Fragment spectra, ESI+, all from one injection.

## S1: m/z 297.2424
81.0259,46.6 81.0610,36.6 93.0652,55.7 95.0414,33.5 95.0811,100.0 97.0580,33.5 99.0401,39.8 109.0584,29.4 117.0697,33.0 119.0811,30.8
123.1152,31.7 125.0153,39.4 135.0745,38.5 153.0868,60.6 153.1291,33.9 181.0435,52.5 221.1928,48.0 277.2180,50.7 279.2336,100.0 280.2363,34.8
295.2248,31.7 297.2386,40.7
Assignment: Ion formula C18H33O3+; adduct and structure open. Some main peaks are unassigned, so the spectrum may be mixed. RT 190 s.

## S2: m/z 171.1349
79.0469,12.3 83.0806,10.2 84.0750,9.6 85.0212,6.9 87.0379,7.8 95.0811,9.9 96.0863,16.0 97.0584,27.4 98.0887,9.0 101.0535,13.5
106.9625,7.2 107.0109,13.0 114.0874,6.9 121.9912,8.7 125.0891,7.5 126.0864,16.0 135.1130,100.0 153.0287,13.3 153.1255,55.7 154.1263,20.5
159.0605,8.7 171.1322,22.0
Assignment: C10H19O2+; most likely C10H18O2 as [M+H]+. No structure assigned. RT 190 s.

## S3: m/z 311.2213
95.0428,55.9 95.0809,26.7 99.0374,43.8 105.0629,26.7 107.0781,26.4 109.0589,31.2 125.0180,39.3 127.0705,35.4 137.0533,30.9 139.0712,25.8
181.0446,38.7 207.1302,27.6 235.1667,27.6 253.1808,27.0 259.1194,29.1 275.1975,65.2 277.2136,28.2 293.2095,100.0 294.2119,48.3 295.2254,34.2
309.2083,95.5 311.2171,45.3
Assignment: Ion formula C18H31O4+; adduct and structure open. Some main peaks are unassigned, so the spectrum may be mixed. RT 191 s.

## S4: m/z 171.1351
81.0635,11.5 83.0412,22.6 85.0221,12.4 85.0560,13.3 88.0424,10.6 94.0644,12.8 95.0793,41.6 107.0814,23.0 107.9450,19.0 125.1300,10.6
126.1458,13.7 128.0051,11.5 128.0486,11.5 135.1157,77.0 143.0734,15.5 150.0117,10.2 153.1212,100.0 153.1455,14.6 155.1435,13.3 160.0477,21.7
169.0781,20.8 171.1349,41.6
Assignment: Losses from the precursor: CH2O2 to 125.1300. Formula: undetermined. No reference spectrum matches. RT 191 s.

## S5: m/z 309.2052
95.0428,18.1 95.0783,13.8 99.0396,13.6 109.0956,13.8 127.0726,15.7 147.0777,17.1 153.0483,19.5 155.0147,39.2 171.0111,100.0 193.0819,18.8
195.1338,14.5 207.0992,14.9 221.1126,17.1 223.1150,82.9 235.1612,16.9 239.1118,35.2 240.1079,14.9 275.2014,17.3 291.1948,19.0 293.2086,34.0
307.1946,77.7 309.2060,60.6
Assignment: Ion formula probably C18H29O4+. This spectrum alone may not be enough to confirm it. Some main peaks are unassigned, so the spectrum may be mixed. RT 192 s.

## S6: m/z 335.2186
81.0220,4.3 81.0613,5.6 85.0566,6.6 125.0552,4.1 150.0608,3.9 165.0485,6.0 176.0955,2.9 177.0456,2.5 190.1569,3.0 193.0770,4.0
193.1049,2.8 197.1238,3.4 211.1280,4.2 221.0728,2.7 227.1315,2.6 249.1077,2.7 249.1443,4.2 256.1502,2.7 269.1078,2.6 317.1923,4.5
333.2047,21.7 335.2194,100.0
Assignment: Ion formula probably C18H32NaO4+. RT 192 s.

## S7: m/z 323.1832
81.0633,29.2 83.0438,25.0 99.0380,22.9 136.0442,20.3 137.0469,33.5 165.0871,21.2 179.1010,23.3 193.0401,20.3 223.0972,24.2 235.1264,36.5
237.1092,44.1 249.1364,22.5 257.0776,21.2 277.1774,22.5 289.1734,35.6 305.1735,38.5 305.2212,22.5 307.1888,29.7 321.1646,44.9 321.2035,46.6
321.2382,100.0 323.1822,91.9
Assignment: Losses from the precursor: H2O to 305.1735, CH2O2 to 277.1774. Formula: undetermined. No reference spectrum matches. RT 192 s.

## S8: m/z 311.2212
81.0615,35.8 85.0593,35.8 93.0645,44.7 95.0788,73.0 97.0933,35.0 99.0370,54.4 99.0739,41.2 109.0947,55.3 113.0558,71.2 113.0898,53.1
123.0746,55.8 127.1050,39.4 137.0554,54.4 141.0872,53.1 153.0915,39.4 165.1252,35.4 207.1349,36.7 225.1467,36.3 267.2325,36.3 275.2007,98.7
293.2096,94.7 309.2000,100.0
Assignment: Ion formula probably C18H31O4+. Some main peaks are unassigned, so the spectrum may be mixed. RT 194 s.

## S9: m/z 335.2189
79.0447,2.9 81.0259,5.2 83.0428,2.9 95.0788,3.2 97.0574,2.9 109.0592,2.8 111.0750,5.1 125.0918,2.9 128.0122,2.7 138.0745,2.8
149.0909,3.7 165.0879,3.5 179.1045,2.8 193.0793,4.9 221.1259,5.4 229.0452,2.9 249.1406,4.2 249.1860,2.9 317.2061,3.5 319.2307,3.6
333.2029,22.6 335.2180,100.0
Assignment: Ion formula probably C18H32NaO4+. RT 194 s.

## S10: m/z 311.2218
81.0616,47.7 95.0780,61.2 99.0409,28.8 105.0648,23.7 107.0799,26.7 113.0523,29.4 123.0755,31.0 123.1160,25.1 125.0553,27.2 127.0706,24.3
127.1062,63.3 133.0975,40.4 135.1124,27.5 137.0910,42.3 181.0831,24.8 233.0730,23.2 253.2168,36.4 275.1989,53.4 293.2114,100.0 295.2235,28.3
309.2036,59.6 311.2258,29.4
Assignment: C18H31O4+; most likely C18H30O4 as [M+H]+. No structure assigned. Some main peaks are unassigned, so the spectrum may be mixed. RT 195 s.

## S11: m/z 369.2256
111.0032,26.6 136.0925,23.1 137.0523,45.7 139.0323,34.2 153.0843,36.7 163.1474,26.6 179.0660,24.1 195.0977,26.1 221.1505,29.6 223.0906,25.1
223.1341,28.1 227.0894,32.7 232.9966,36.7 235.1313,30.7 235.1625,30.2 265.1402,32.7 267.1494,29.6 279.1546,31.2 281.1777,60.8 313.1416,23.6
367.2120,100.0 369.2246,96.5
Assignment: Low-mass fragments fit 163.1474 C12H19+. Formula: undetermined. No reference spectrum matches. RT 196 s.

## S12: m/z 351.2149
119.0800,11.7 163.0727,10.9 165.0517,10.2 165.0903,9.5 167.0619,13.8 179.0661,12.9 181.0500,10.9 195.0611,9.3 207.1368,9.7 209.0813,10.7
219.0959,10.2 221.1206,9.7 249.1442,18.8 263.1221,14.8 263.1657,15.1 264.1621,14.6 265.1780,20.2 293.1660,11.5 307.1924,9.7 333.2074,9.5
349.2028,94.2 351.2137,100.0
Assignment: Low-mass fragments fit 119.0800 C4H11N2O2+. Formula: undetermined. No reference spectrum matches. RT 196 s.

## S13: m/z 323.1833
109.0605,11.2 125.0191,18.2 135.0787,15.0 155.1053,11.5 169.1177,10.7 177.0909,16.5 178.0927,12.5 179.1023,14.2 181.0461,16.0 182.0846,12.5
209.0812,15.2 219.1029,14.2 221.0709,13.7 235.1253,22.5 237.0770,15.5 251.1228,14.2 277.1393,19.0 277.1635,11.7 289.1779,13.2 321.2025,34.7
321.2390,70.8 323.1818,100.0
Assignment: Ion formula probably C18H27O5+. This spectrum alone may not be enough to confirm it. Some main peaks are unassigned, so the spectrum may be mixed. RT 198 s.

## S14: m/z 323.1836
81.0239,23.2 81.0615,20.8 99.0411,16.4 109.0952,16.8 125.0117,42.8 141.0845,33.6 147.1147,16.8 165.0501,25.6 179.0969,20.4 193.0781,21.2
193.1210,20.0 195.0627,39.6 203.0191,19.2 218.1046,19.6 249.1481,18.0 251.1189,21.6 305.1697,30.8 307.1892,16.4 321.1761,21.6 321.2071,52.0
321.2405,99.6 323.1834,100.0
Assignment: Ion formula probably C18H27O5+. This spectrum alone may not be enough to confirm it. Some main peaks are unassigned, so the spectrum may be mixed. RT 199 s.

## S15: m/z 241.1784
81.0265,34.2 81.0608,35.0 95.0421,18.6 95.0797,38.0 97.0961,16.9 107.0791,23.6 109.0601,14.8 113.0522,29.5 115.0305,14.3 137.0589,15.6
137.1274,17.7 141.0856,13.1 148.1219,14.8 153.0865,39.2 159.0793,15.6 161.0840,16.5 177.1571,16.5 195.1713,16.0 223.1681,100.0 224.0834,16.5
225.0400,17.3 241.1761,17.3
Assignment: Losses from the precursor: H2O to 223.1681, CH2O2 to 195.1713. Formula: undetermined. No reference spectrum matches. RT 200 s.

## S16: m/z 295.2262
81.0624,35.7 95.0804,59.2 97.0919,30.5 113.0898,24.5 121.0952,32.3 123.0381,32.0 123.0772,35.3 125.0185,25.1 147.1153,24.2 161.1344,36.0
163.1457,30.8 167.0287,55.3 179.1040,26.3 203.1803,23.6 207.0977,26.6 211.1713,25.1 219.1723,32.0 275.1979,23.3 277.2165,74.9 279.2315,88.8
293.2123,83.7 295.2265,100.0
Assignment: Ion formula C18H31O3+; adduct and structure open. Some main peaks are unassigned, so the spectrum may be mixed. RT 201 s.

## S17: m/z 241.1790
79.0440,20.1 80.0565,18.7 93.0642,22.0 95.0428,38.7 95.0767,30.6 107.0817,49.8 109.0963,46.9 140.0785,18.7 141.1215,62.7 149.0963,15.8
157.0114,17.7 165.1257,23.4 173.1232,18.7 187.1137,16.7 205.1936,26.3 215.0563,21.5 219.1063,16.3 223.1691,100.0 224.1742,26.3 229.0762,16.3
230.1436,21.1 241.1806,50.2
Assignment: Ion formula probably C14H25O3+. Some main peaks are unassigned, so the spectrum may be mixed. RT 202 s.

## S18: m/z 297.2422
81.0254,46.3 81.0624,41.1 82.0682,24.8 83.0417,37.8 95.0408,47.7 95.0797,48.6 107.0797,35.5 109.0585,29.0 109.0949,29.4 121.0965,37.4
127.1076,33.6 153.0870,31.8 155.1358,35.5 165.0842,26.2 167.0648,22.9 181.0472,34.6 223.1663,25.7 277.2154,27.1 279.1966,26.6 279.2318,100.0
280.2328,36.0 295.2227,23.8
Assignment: Ion formula C18H33O3+; adduct and structure open. Some main peaks are unassigned, so the spectrum may be mixed. RT 204 s.

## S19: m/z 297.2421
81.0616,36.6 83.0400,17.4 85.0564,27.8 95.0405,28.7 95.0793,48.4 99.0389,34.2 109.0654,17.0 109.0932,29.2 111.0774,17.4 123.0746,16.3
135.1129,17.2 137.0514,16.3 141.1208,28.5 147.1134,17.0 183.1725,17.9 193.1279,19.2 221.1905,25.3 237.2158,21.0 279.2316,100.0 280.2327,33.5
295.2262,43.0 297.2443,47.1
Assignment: Ion formula C18H33O3+; adduct and structure open. Some main peaks are unassigned, so the spectrum may be mixed. RT 204 s.

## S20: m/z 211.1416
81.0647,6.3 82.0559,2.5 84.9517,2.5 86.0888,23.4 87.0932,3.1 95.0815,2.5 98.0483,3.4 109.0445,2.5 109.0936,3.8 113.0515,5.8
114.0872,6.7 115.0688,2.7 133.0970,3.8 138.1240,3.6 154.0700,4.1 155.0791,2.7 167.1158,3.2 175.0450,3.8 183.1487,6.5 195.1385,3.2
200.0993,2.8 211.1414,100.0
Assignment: Losses from the precursor: C4H8 to 155.0791. Formula: undetermined. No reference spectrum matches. RT 205 s.

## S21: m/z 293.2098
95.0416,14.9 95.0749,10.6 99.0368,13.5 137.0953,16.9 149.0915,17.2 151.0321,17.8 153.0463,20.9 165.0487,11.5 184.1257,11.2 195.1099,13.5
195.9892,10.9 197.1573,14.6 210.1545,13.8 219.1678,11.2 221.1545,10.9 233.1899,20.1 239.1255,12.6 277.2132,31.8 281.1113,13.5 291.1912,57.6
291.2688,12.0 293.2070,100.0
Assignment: Formula: undetermined. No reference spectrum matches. RT 206 s.

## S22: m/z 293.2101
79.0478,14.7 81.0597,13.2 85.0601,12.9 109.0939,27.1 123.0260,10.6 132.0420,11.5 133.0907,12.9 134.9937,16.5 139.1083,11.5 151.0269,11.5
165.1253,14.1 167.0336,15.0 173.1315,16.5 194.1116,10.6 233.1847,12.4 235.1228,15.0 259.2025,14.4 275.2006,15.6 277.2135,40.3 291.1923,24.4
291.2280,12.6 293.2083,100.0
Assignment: Formula: undetermined. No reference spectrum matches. RT 206 s.

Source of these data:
Study organism: Homo sapiens
MS platform: maXis
Preparation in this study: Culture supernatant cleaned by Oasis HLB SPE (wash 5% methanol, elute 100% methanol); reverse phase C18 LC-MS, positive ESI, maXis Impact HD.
Sample: material: culture supernatant; extract: SPE, 100% methanol elution; setting: aerobic; medium: tryptic soy broth; method: C18 reverse phase, positive ESI, maXis Impact HD
Project: HMP cultures full set
MassIVE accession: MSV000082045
